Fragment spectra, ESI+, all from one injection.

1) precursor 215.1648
55.055 6 C4H7+
57.071 1
67.055 22 C5H7+
69.071 12 C5H9+
71.050 2
71.087 2
79.055 2
81.071 88 C6H9+
83.086 6 C6H11+
85.066 3
85.102 2
91.055 1
93.070 4
95.086 99 C7H11+
97.102 1
105.071 4
107.086 2
109.066 1
109.102 1
119.086 5 C9H11+ (C3H12O3 lost)
121.102 1
123.081 1
133.102 4
135.117 4 C10H15+ (C2H8O3 lost)
137.133 100 C10H17+ (C2H6O3 lost)
155.143 70 C10H19O+ (C2H4O2 lost)
161.133 14 C12H17+ (3 H2O lost)
179.144 4
187.124 1
197.154 1
Assignment: C12H23O3+; most likely C12H22O3 as [M+H]+. No structure assigned. Elutes at 833 s.

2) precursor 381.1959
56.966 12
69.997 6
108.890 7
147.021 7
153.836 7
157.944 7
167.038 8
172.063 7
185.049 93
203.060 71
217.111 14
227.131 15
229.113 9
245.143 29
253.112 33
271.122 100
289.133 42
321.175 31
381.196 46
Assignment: Precursor loses C2H4O2 to 321.175. Low-mass fragments fit 172.063 C8H6N5+. No formula scored well. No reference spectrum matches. Elutes at 835 s.

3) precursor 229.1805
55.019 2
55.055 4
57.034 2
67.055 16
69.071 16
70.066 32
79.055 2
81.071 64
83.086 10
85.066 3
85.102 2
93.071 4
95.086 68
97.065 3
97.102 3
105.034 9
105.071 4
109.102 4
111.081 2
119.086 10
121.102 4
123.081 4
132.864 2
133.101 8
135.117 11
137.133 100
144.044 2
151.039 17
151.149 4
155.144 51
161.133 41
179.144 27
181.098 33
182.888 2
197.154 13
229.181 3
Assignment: Precursor loses CH4O to 197.154. Low-mass fragments fit 155.144 C10H19O+, 137.133 C10H17+, 95.086 C7H11+. No formula scored well. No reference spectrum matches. Elutes at 835 s.

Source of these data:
Sample origin: Pseudomonas frederiksbergensis
Instrument: Q Exactive
Study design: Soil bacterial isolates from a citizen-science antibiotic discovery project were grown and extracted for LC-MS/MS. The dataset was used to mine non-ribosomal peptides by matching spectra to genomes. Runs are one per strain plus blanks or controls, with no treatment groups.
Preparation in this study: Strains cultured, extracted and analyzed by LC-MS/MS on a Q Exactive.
This injection: strain: OS210
Title: Tiny Earth JGI strains Batch 1
MassIVE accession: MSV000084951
